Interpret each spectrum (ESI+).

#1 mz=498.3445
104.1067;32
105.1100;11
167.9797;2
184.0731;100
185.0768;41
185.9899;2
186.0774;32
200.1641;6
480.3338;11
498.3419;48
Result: Ion formula probably C24H51NO7P+. What was isolated is the M+2 isotope of that ion. RT 439 s.

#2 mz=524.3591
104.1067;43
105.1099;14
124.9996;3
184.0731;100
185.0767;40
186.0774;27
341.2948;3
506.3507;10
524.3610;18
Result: The ion is C26H53NO7P+. Class: Glycerophospholipids. What was isolated is the M+2 isotope of that ion. RT 460 s.

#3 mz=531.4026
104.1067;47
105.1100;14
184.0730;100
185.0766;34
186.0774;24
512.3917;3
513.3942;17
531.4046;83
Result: Precursor loses H2O to 513.3942. By mass alone: 104.1067 C5H14NO+. RT 459 s.

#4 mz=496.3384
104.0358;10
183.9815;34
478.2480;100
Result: The ion is C24H51NO7P+. A better scan would help confirm this. Some main peaks are unassigned, so the spectrum may be mixed. RT 465 s.

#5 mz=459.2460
146.9816;37 C2H5NaO4P+
176.9917;1
257.2468;1
313.2732;29 C19H37O3+
415.2219;4
459.2474;100 precursor
Result: Tentatively C=COP(=O)(O)OCC(O)COC(=O)CCCCCCCCCCCCCCC or a related isomer (C21H41O7P, [M+Na]+). Class: Glycerophospholipids. RT 451 s.
Chance of each structure for C21H41O7P [M+Na]+: C=COP(=O)(O)OCC(O)COC(=O)CCCCCCCCCCCCCCC (0.25); CCCCCCCCCCCCCCCC(=O)OCC(O)COP1(=O)OCCO1 (in silico) (0.10); not listed (0.65)

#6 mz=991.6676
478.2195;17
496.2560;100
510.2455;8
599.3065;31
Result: The ion is C48H101N2O14P2+. A better scan would help confirm this. RT 453 s.

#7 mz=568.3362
104.1066;72 C5H14NO+
146.9816;14 C2H5NaO4P+
162.9553;3
184.0730;94
363.2881;5
383.3688;2
385.2698;3
496.3363;2
509.2629;100 C25H43NaO7P+ (C3H9N lost)
550.3280;4 C28H50NNaO6P+ (H2O lost)
568.3412;10 precursor
Result: Ion formula probably C28H52NNaO7P+. RT 440 s.

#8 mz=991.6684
478.3633;18 C25H53NO5P+
496.3593;100
497.2436;4
510.3545;6
599.4188;27 C30H65O7P2+
Result: The ion is C48H101N2O14P2+. A better scan would help confirm this. RT 443 s.

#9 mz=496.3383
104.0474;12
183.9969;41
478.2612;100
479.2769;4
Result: The ion is C24H51NO7P+. A better scan would help confirm this. Some main peaks are unassigned, so the spectrum may be mixed. RT 478 s.

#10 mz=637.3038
337.0237;6 C11H15O8P2+
393.0862;16 C15H23O8P2+
469.1170;4
525.1796;35 C25H35O8P2+
581.2425;100 C29H43O8P2+ (C4H8 lost)
637.3046;14 precursor
Result: Ion formula probably C33H51O8P2+. This ion alone may not settle the call. RT 471 s.

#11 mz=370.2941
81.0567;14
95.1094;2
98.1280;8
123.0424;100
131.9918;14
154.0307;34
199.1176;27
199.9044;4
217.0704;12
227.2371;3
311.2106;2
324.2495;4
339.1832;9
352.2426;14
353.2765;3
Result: Ion formula probably C21H40NO4+. Some main peaks are unassigned, so the spectrum may be mixed. RT 436 s.

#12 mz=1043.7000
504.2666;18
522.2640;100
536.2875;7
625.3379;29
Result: The ion is C52H105N2O14P2+. A better scan would help confirm this. Some main peaks are unassigned, so the spectrum may be mixed. RT 464 s.

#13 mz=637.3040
337.0236;6 C11H15O8P2+
393.0860;16 C15H23O8P2+
469.1176;4
525.1794;37 C25H35O8P2+
581.2421;100 C29H43O8P2+ (C4H8 lost)
637.3046;14 precursor
Result: Ion formula probably C33H51O8P2+. This ion alone may not settle the call. RT 484 s.

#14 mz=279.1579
95.0852;4 C7H11+
149.0231;100 C8H5O3+
222.2205;2
Result: Tentatively Dibutyl phthalate, CCCCOC(=O)c1ccccc1C(=O)OCCCC or a related isomer (C16H22O4, [M+H]+). Class: Benzene and substituted derivatives. RT 433 s.
Chance of each structure for C16H22O4 [M+H]+: Dibutyl phthalate, CCCCOC(=O)c1ccccc1C(=O)OCCCC (0.52); Diisobutyl phthalate, CC(C)COC(=O)c1ccccc1C(=O)OCC(C)C (0.07); MEHP, CCCCC(CC)COC(=O)c1ccccc1C(=O)O (0.05); not listed (0.36)

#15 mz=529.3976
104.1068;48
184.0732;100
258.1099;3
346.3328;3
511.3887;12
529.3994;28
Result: Precursor loses H2O to 511.3887. By mass alone: 104.1068 C5H14NO+. Tentative formulas, best first: C25H58N2O7P+ 0.14. RT 467 s.

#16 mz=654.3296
113.9147;6
129.0527;6
184.0738;20 C5H15NO4P+
245.0766;6
270.0492;7 C4H18NO8P2+
413.0197;7
469.0879;7
525.1754;28
526.1597;9
581.2433;100 C29H43O8P2+ (C4H11N lost)
583.2156;8
637.3027;40 C33H51O8P2+ (NH3 lost)
Result: Ion formula probably C33H54NO8P2+. A better scan would help confirm this. RT 473 s.

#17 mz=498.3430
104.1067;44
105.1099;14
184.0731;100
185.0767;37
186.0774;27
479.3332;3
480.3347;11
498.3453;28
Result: Ion formula probably C24H51NO7P+. What was isolated is the M+2 isotope of that ion. RT 447 s.

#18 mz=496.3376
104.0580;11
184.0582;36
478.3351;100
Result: The ion is C24H51NO7P+. May be an in-source fragment. Some main peaks are unassigned, so the spectrum may be mixed. RT 455 s.

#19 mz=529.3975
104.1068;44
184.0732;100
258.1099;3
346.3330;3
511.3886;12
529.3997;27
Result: Precursor loses H2O to 511.3886. Tentative formulas, best first: C32H53N2O4+ 0.85; C25H58N2O7P+ 0.13. Top candidate: [M+H]+ of C32H52N2O4. If C32H53N2O4+: fragment formulas: 511.3886 C32H51N2O3+, 104.1068 C5H14NO+. RT 477 s.

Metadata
Species: Homo sapiens
Mass spectrometer: LTQ Velos ETD
Study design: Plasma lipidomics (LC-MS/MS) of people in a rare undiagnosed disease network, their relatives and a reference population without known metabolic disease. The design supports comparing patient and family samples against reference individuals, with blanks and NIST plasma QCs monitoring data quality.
Material: blood plasma
Method: LC-MS/MS lipidomics positive mode
Clinical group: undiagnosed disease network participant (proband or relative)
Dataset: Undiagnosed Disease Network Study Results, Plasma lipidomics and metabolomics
